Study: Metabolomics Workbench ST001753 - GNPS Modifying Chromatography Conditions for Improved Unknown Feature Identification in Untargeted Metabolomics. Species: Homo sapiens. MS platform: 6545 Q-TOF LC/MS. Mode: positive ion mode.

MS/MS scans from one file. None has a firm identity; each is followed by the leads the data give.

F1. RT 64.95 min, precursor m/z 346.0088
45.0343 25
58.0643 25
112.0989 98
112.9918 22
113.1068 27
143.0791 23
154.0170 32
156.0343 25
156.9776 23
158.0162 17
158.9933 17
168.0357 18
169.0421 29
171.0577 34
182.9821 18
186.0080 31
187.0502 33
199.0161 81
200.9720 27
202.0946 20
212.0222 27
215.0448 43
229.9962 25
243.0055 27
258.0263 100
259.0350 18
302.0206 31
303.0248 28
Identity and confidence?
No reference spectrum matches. No confident formula. Precursor loses CO2 to 302.0206. By mass alone: 113.1068 C6H13N2+, 58.0643 C3H8N+, 45.0343 C2H5O+.

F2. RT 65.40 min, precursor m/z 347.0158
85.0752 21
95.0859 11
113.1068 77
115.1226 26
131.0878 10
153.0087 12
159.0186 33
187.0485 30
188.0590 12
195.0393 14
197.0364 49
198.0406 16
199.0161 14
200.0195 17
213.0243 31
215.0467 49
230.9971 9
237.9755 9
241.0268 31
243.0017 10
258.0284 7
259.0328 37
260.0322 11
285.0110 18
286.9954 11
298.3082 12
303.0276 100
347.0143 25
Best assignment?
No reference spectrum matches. No confident formula. Precursor loses CO2 to 303.0276, C2H4O2 to 286.9954. By mass alone: 115.1226 C6H15N2+, 113.1068 C6H13N2+, 95.0859 C7H11+, 85.0752 C4H9N2+.

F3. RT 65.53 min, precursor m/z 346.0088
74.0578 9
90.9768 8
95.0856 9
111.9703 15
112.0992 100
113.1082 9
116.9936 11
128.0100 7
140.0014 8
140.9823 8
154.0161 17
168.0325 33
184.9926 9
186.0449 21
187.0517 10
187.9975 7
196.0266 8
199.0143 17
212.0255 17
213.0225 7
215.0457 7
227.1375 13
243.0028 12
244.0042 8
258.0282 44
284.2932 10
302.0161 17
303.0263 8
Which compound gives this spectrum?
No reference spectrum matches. No confident formula. By mass alone: 113.1082 C6H13N2+, 95.0856 C7H11+.

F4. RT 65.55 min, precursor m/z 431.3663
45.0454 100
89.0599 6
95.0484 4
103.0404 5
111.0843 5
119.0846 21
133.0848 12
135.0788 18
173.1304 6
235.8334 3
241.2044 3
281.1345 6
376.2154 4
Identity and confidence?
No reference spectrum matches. No confident formula. By mass alone: 119.0846 C9H11+, 89.0599 C4H9O2+.

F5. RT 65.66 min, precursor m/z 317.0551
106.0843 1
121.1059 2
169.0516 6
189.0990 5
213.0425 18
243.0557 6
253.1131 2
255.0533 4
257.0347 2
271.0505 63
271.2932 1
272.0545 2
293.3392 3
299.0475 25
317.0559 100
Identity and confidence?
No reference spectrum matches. Candidate ion formulas, none certain: C15H10FN2O5+ 0.68; C13H14N2NaO4S+ 0.09. If right, neutral C15H9FN2O5, [M+H]+. If C15H10FN2O5+: peaks explained: 299.0475 C15H8FN2O4+, 271.0505 C14H8FN2O3+, 243.0557 C13H8FN2O2+. Precursor loses CH2O2 to 271.0505, C2H2O3 to 243.0557.

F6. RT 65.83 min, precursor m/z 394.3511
45.0461 11
71.0848 22 C5H11+
89.0591 100
90.0674 16
93.0709 23 C7H9+
99.0803 18 C6H11O+
103.0373 9
133.0844 18
195.1167 24
196.1267 2
205.0828 14
265.1040 15
271.1678 12
341.2843 15
What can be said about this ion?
Best ion formula, uncertain: C21H48NO5+. This spectrum alone may not be enough to confirm it.
Structure candidates for C21H44O5 [M+NH4]+, most likely first: 2-[2-[2-(2-tridecoxyethoxy)ethoxy]ethoxy]ethanol, CCCCCCCCCCCCCOCCOCCOCCOCCO: 0.11 | not listed: 0.89

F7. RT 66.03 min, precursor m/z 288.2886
43.0539 8 C3H7+
57.0705 30 C4H9+
70.0641 14 C4H8N+
71.0832 11
85.1005 24 C6H13+
88.0754 7 C4H10NO+
89.0590 2
101.9371 16
102.0899 19
106.0857 45 C4H12NO2+
109.0749 17
125.0602 8
175.1163 18
199.1671 12
199.2070 1
242.2451 11
288.2870 100 precursor
Identity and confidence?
Ion formula C17H38NO2+; adduct and structure open.
Structure candidates for C17H34O2 [M+NH4]+, most likely first: Methyl hexadecanoate, CCCCCCCCCCCCCCCC(=O)OC: 0.30 | FA 17:0, CCCCCCCCCCCCCCCCC(=O)O: 0.06 | not listed: 0.64

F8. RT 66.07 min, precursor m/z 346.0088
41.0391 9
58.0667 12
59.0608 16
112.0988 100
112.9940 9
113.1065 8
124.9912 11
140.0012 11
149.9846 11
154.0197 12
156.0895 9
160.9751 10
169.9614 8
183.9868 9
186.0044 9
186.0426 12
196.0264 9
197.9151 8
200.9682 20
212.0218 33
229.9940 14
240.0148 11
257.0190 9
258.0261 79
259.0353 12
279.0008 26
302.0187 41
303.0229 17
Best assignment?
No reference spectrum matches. No confident formula. Precursor loses CO2 to 302.0187. By mass alone: 113.1065 C6H13N2+, 59.0608 C2H7N2+, 41.0391 C3H5+.

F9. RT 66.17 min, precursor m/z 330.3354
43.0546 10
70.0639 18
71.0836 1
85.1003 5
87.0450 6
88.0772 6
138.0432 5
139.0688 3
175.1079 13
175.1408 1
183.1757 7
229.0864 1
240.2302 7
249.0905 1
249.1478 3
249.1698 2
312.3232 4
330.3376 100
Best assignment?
Ion formula C20H44NO2+; adduct and structure open.

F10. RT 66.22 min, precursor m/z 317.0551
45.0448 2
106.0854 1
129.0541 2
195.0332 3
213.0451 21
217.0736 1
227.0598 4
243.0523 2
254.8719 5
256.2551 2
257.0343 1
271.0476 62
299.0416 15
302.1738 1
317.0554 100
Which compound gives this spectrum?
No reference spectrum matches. Candidate ion formulas, none certain: C10H13N4O6S+ 0.14.

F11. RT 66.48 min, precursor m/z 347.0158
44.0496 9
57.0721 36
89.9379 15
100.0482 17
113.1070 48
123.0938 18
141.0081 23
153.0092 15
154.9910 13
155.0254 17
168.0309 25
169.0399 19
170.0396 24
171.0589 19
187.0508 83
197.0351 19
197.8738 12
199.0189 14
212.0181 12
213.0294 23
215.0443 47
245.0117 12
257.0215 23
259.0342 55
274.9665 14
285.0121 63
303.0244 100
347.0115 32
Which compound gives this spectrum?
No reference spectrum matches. Candidate ion formulas, none certain: C15H11N2O4S2+ 0.10. By mass alone: 113.1070 C6H13N2+, 44.0496 C2H6N+.

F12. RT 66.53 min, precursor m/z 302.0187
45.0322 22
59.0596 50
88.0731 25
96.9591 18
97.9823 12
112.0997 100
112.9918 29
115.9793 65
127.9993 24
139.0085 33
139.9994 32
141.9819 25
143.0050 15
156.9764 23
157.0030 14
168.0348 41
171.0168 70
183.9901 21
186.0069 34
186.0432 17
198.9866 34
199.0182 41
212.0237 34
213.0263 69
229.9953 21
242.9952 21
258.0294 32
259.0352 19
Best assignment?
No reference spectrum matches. No confident formula. Precursor loses CO2 to 258.0294. By mass alone: 59.0596 C2H7N2+.

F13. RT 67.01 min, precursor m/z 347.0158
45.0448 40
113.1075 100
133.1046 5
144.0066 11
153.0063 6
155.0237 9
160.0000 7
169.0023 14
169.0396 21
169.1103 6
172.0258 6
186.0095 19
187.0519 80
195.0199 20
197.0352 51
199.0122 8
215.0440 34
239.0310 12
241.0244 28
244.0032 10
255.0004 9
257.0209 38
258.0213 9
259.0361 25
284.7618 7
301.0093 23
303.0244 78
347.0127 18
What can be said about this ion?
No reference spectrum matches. No confident formula. Precursor loses CH2O2 to 301.0093. By mass alone: 113.1075 C6H13N2+.

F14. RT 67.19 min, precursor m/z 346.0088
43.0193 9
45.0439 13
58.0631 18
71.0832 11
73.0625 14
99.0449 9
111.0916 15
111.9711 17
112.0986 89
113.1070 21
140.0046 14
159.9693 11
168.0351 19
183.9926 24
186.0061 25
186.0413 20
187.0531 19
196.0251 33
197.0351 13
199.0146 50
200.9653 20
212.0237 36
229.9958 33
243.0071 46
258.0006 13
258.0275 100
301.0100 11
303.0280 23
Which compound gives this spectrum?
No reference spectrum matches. No confident formula. By mass alone: 113.1070 C6H13N2+, 111.0916 C6H11N2+, 99.0449 C5H7O2+.

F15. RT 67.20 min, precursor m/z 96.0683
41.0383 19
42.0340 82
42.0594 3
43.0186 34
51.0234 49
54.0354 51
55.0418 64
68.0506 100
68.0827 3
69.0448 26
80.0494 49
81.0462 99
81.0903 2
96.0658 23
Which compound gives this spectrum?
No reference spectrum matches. No confident formula. By mass alone: 80.0494 C5H6N+, 69.0448 C3H5N2+, 51.0234 C4H3+, 42.0340 C2H4N+, 41.0383 C3H5+.

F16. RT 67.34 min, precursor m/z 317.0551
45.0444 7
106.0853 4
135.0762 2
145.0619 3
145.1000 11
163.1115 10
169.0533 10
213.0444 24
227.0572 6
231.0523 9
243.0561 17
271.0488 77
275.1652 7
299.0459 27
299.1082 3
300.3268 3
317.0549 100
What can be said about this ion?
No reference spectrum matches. Candidate ion formulas, none certain: C12H15Cl2N4O2+ 0.14. Precursor loses H2O to 299.0459, CH2O2 to 271.0488, C2H2O3 to 243.0561. By mass alone: 106.0853 C4H12NO2+.

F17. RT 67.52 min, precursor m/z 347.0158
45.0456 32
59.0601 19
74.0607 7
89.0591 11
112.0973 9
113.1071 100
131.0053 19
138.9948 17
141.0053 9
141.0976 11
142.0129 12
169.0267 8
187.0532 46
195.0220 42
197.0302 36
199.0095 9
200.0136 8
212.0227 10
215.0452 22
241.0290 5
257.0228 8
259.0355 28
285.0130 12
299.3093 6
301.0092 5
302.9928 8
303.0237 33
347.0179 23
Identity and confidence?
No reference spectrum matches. No confident formula. By mass alone: 142.0129 C5H4NO4+, 113.1071 C6H13N2+, 89.0591 C4H9O2+, 74.0607 C3H8NO+, 59.0601 C2H7N2+.

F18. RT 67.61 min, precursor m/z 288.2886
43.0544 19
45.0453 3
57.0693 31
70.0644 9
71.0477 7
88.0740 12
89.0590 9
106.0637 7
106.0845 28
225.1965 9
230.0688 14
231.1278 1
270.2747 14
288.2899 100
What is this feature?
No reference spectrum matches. No confident formula. By mass alone: 89.0590 C4H9O2+, 70.0644 C4H8N+, 57.0693 C4H9+, 43.0544 C3H7+.

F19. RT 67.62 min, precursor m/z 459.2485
45.0341 17 C2H5O+
45.0450 100
45.0710 3
87.9856 3
89.0596 10
111.0422 12
119.0842 23 C9H11+
133.0838 13
135.0791 6
136.0819 3
185.1546 6 C11H21O2+
207.9710 11
223.1253 3
291.1059 2
301.9918 11
311.1696 5
311.1871 2
334.0096 16
361.0103 8
367.8059 2
388.0187 3
390.9688 3
442.8003 12
Annotation?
Best ion formula, uncertain: C26H31N6O2+. This spectrum alone may not be enough to confirm it.
